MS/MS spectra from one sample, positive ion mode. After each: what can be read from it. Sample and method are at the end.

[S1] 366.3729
57.0707|447 C4H9+
69.0707|522 C5H9+
71.0863|461 C5H11+
81.0705|682 C6H9+
83.0862|985 C6H11+
85.1018|330 C6H13+
95.0860|861 C7H11+
97.1017|999 C7H13+
109.1016|673 C8H13+
111.1172|539 C8H15+
121.1014|540 C9H13+
123.1171|382
135.1170|560 C10H15+
149.1326|390 C11H17+
Assignment: C24H48NO+; most likely C24H47NO as [M+H]+. No structure assigned. It comes off at 384 s.

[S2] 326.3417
57.0707|8 C4H9+
71.0863|11 C5H11+
88.0762|10 C4H10NO+
89.0603|6
98.9846|22
256.2636|195 C16H34NO+ loss of C5H10
257.2670|30
326.3417|999 C21H44NO+ (precursor)
Assignment: C21H44NO+; most likely C21H43NO as [M+H]+. No structure assigned. Class: Fatty Acyls. It comes off at 384 s.
Candidates for C21H43NO [M+H]+, with the chance of each: amylamine-C16:0, CCCCCCCCCCCCCCCC(=O)NCCCCC (0.16) | N-(3-methylbutyl)hexadecanamide, CCCCCCCCCCCCCCCC(=O)NCCC(C)C (0.10) | CCCCCCCCCCCCCCCC(=O)NCC(C)CC (in silico) (0.06) | not listed (0.68)

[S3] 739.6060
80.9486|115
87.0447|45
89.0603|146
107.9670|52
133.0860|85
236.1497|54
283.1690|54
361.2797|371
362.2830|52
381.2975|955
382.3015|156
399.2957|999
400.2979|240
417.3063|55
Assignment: Ion formula C42H84NaO8+; adduct and structure open. It comes off at 384 s.

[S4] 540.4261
62.0608|24
81.0705|73 C6H9+
84.0814|23
95.0859|14
102.0917|142 C5H12NO+
123.1171|390
124.1202|24
283.2632|306 C18H35O2+
284.2671|46
300.2900|22
340.3210|999 C21H42NO2+
341.3245|150
366.3366|53 C23H44NO2+ loss of C8H14O4
540.4274|28 C31H58NO6+ (precursor)
Assignment: C31H58NO6+; most likely C31H57NO6 as [M+H]+. No structure assigned. It comes off at 384 s.
Candidates for C31H57NO6 [M+H]+, with the chance of each: CCCCCCCCCCCCCCCC(=O)OCCN1C(C)(C)CC(OC(=O)CCC(=O)O)CC1(C)C (in silico) (0.23) | not listed (0.77)

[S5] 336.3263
69.0706|140 C5H9+
71.0863|153 C5H11+
72.0815|261 C4H10N+
81.0705|280 C6H9+
83.0862|229 C6H11+
95.0860|331 C7H11+
97.1017|195 C7H13+
98.0605|204 C5H8NO+
99.0809|148 C6H11O+
109.1015|228 C8H13+
123.1171|215
165.1277|145 C11H17O+ loss of C11H25N
291.2320|369
336.3261|999 C22H42NO+ (precursor)
Assignment: C22H42NO+; most likely C22H41NO as [M+H]+. No structure assigned. It comes off at 385 s.

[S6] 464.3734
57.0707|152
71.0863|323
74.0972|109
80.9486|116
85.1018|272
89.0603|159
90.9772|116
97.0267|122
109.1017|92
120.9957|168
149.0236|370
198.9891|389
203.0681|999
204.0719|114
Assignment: Tentative composition C28H50NO4+. Much of the strong signal is not assigned to this ion. It comes off at 387 s.

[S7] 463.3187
57.0707|104 C4H9+
71.0862|221 C5H11+
74.0970|49
80.9485|95
85.1018|160 C6H13+
89.0602|195
90.9771|99
95.0859|50 C7H11+
120.9958|140
133.0862|85
149.0235|201 C8H5O3+
203.0679|999 C10H12NaO3+
204.0716|81
463.3178|519 C29H44NaO3+ (precursor)
Assignment: C29H44NaO3+; most likely C29H44O3 as [M+Na]+. No structure assigned. It comes off at 388 s.

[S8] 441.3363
69.0706|132 C5H9+
81.0705|406 C6H9+
95.0860|204 C7H11+
107.0856|76 C8H11+
109.1016|116 C8H13+
121.1013|81 C9H13+
123.1171|82
137.1324|74 C10H17+
163.0752|120 C10H11O2+
165.0911|999 C10H13O2+
166.0942|87
181.0860|112 C10H13O3+
205.1222|161 C13H17O2+
315.1568|149
Assignment: C29H45O3+; most likely C29H44O3 as [M+H]+. No structure assigned. Class: Prenol lipids. It comes off at 389 s.
Candidates for C29H44O3 [M+H]+, with the chance of each: Vatiquinone, CC(C)=CCCC(C)=CCCC(C)=CCCC(C)(O)CCC1=C(C)C(=O)C(C)=C(C)C1=O (0.41) | 13'-hydroxy-alpha-tocotrienol, CC(=CCCC(C)=CCCC(C)=CCCC1(C)CCc2c(C)c(O)c(C)c(C)c2O1)CO (0.13) | CC(C)=CCCC(C)=CCCC(C)=CCCC1(C)CCc2c(CO)c(O)c(C)c(C)c2O1 (0.06) | not listed (0.40)

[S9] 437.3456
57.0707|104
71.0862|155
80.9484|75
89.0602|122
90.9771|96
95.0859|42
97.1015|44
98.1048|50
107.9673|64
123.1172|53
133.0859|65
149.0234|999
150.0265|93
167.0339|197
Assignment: Low-mass fragments fit 149.0234 C8H5O3+, 133.0859 C6H13O3+, 89.0602 C4H9O2+, 71.0862 C5H11+. It comes off at 390 s.

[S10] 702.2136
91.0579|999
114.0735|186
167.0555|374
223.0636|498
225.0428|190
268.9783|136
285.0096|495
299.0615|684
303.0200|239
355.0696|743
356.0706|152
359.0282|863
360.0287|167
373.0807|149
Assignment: Likely siloxane background ion. It comes off at 390 s.

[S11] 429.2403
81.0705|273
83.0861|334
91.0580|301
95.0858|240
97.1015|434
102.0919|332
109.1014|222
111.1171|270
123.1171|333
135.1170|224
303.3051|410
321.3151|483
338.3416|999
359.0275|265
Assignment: Low-mass fragments fit 135.1170 C10H15+, 111.1171 C8H15+, 109.1014 C8H13+, 102.0919 C5H12NO+, 97.1015 C7H13+, 95.0858 C7H11+, 83.0861 C6H11+, 81.0705 C6H9+. It comes off at 391 s.

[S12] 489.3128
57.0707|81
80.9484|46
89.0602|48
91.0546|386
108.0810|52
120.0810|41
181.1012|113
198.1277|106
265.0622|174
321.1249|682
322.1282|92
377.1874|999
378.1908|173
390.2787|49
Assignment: Tentative composition C29H46O4P+. A better scan would help confirm this. It comes off at 391 s.

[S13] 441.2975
59.0612|125
69.0706|106 C5H9+
80.9485|102
81.0705|280 C6H9+
90.9770|109
95.0860|193 C7H11+
109.1013|93 C8H13+
123.1173|114
163.0751|101 C10H11O2+
165.0912|734 C10H13O2+
171.0053|92
205.1220|161 C13H17O2+
315.1569|350 C17H24NaO4+ loss of C9H18
441.2963|999 C26H42NaO4+ (precursor)
Assignment: C26H42NaO4+; most likely C26H42O4 as [M+Na]+. No structure assigned. It comes off at 392 s.

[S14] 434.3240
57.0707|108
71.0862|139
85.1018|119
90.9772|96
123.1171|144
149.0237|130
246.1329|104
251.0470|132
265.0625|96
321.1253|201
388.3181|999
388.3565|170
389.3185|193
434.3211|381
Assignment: Low-mass fragments fit 85.1018 C6H13+, 71.0862 C5H11+. It comes off at 392 s.

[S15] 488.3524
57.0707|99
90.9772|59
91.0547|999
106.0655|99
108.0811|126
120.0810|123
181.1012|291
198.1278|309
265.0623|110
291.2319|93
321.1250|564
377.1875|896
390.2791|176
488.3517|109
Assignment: Low-mass fragments fit 120.0810 C8H10N+, 108.0811 C7H10N+, 106.0655 C7H8N+, 91.0547 C7H7+. It comes off at 392 s.

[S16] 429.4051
81.0705|314 C6H9+
91.0579|425
95.0859|313 C7H11+
97.1017|385 C7H13+
102.0917|290 C5H12NO+
111.1172|262 C8H15+
123.1169|501
202.1071|302
303.3044|467
321.3147|600
338.3416|999 C22H44NO+ loss of C3H9NO2
339.3445|221
340.3224|238 C21H42NO2+ loss of C4H11NO
359.0281|263
Assignment: Tentative composition C25H53N2O3+. A better scan would help confirm this. It comes off at 393 s.

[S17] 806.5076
80.9484|59
89.0602|54
105.0701|40
152.0066|995 C3H3N3NaO3+
219.1743|695 C15H23O+
220.1779|125
241.1561|555
242.1588|54
282.1825|32
370.1735|999 C29H22+•
371.1768|137
588.3410|212 C33H47N3NaO5+
589.3443|58
806.5052|271 C48H69N3NaO6+ (precursor)
Assignment: [M+Na]+ of C48H69N3O6; best candidate, uncertain: Irganox 3114, CC(C)(C)c1cc(Cn2c(=O)n(Cc3cc(C(C)(C)C)c(O)c(C(C)(C)C)c3)c(=O)n(Cc3cc(C(C)(C)C)c(O)c(C(C)(C)C)c3)c2=O)cc(C(C)(C)C)c1O. It comes off at 393 s.
Candidates for C48H69N3O6 [M+Na]+, with the chance of each: Irganox 3114, CC(C)(C)c1cc(Cn2c(=O)n(Cc3cc(C(C)(C)C)c(O)c(C(C)(C)C)c3)c(=O)n(Cc3cc(C(C)(C)C)c(O)c(C(C)(C)C)c3)c2=O)cc(C(C)(C)C)c1O (0.68) | not listed (0.32)

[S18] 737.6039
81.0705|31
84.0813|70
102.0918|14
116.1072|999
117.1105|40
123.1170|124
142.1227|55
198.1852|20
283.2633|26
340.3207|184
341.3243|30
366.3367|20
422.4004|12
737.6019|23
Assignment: Low-mass fragments fit 142.1227 C8H16NO+, 116.1072 C6H14NO+, 84.0813 C5H10N+. It comes off at 394 s.

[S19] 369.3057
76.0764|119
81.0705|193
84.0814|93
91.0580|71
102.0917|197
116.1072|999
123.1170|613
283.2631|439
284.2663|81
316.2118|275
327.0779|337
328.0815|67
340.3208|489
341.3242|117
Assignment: Low-mass fragments fit 116.1072 C6H14NO+, 102.0917 C5H12NO+, 84.0814 C5H10N+, 81.0705 C6H9+, 76.0764 C3H10NO+. It comes off at 394 s.

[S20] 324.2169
57.0707|275 C4H9+
58.0660|198
69.0706|308 C5H9+
71.0862|270 C5H11+
72.0451|370
80.9484|999
81.0705|357 C6H9+
83.0861|380 C6H11+
95.0860|455 C7H11+
97.1016|329 C7H13+
107.9672|252
109.1014|315 C8H13+
123.1171|455
142.1226|182
Assignment: Tentative composition C18H30NO4+. It comes off at 394 s.

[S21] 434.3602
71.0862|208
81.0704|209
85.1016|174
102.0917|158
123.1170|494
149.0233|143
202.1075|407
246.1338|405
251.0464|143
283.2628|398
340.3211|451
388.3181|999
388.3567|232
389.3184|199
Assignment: Ranked ion formulas (unconfirmed): C22H48N3O5+ (score 0.18, explains 69%). Neutral losses: CH2O2 to 388.3567. Low-mass fragments fit 149.0233 C8H5O3+, 102.0917 C5H12NO+, 85.1016 C6H13+, 81.0704 C6H9+, 71.0862 C5H11+. It comes off at 395 s.

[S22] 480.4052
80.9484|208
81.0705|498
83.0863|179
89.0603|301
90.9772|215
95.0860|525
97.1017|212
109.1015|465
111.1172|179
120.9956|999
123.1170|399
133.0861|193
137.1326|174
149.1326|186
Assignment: Low-mass fragments fit 149.1326 C11H17+, 137.1326 C10H17+, 133.0861 C6H13O3+, 111.1172 C8H15+, 109.1015 C8H13+, 97.1017 C7H13+, 95.0860 C7H11+, 89.0603 C4H9O2+, 83.0863 C6H11+, 81.0705 C6H9+. It comes off at 398 s.

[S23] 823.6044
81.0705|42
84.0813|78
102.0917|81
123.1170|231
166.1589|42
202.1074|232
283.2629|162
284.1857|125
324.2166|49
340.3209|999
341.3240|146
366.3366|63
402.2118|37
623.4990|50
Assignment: Low-mass fragments fit 102.0917 C5H12NO+, 84.0813 C5H10N+. It comes off at 399 s.

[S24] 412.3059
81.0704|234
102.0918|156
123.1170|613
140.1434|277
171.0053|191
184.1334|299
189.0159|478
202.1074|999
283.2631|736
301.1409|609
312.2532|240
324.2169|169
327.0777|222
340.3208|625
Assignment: Low-mass fragments fit 140.1434 C9H18N+, 102.0918 C5H12NO+, 81.0704 C6H9+. It comes off at 400 s.

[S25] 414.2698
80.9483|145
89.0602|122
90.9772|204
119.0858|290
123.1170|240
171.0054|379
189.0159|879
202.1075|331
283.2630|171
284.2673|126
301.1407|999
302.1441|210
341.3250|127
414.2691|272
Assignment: Low-mass fragments fit 119.0858 C9H11+, 89.0602 C4H9O2+. It comes off at 400 s.

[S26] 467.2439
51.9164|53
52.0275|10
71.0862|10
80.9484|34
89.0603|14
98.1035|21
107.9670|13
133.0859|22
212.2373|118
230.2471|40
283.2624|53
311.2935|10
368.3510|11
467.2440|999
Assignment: Low-mass fragments fit 133.0859 C6H13O3+, 89.0603 C4H9O2+, 71.0862 C5H11+. It comes off at 401 s.

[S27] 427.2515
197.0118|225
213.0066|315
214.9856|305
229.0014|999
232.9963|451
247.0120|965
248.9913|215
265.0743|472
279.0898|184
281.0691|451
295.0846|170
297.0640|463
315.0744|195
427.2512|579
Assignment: No annotation. It comes off at 401 s.

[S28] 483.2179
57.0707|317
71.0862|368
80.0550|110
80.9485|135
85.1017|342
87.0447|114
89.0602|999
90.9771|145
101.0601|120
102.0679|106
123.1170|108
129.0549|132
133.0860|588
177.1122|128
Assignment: Ranked ion formulas (unconfirmed): C19H35N2O12+ (score 0.46, explains 74%). Low-mass fragments fit 133.0860 C6H13O3+, 129.0549 C6H9O3+, 101.0601 C5H9O2+, 89.0602 C4H9O2+, 87.0447 C4H7O2+, 85.1017 C6H13+, 71.0862 C5H11+. It comes off at 401 s.

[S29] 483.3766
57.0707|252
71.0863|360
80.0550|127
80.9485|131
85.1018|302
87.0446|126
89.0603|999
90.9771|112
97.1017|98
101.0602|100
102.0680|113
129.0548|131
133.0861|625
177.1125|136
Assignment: Low-mass fragments fit 133.0861 C6H13O3+, 129.0548 C6H9O3+, 101.0602 C5H9O2+, 97.1017 C7H13+, 89.0603 C4H9O2+, 87.0446 C4H7O2+, 85.1018 C6H13+, 71.0863 C5H11+. It comes off at 402 s.

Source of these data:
Sample origin: Mus musculus
Instrument: Q Exactive Plus
Study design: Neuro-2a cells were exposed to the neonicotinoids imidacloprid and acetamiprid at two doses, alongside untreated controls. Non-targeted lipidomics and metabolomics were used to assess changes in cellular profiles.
Treatment: acetamiprid
Strain: Neuro-2a
Material: cells
Study: Integrated non-targeted lipidomics and metabolomics analyses for fluctuations of neonicotinoids imidacloprid and acetamiprid on Neuro-2a cells
Accession: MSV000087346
